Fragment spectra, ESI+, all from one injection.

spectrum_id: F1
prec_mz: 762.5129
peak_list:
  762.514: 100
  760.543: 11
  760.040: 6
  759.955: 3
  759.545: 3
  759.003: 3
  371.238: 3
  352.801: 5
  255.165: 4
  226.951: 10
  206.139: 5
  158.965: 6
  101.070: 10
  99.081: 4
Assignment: Fragments with one fitting formula: 101.070 C4H9N2O+, 99.081 C6H11O+. Formula: undetermined. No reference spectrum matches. RT = 9.3 min

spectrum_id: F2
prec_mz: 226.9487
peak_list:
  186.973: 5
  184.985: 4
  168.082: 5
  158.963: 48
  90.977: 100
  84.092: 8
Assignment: Reads as inorganic or metal-containing ion. Estimated probability 0.80. RT = 9.3 min

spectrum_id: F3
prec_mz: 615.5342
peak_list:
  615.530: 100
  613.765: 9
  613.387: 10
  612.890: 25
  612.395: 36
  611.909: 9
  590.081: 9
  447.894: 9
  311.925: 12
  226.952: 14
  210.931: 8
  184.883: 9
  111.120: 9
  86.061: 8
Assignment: Tentative composition C38H72NaO4+. This ion alone may not settle the call. RT = 9.4 min

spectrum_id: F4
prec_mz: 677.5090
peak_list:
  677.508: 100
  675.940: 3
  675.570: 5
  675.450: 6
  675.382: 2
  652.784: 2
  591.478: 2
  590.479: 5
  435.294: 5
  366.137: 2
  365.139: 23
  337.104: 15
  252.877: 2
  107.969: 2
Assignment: Tentative composition C37H70N2NaO7+. This scan alone may not settle the call. RT = 9.4 min

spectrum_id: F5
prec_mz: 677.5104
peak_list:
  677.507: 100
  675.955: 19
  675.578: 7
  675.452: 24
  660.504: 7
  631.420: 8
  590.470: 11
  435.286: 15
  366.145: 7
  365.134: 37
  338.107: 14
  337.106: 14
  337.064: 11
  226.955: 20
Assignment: Tentative composition C37H70N2NaO7+. This scan alone may not settle the call. RT = 9.3 min

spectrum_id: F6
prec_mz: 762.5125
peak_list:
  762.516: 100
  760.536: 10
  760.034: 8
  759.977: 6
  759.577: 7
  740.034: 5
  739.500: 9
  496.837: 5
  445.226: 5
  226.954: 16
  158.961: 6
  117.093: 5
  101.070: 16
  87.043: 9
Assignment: Fragments with one fitting formula: 101.070 C4H9N2O+, 87.043 C4H7O2+. Formula: undetermined. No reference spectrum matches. RT = 9.2 min

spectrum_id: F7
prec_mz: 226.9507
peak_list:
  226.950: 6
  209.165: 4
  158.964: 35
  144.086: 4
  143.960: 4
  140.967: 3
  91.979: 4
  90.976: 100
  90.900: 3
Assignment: Reads as inorganic or metal-containing ion. Estimated probability 0.80. RT = 9.3 min

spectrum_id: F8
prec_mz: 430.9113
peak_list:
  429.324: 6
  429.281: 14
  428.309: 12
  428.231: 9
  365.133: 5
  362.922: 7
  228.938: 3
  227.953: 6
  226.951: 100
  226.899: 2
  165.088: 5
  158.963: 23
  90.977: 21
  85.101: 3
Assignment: Reads as inorganic or metal-containing ion. Estimated probability 0.80. RT = 9.4 min

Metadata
Organism or sample type: Homo sapiens
Acquired on: maXis
Preparation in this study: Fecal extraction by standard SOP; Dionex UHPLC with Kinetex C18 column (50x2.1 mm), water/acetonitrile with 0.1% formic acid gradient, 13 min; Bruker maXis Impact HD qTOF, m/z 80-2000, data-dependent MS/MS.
Sample: material: feces
Title: Danone fermentation study
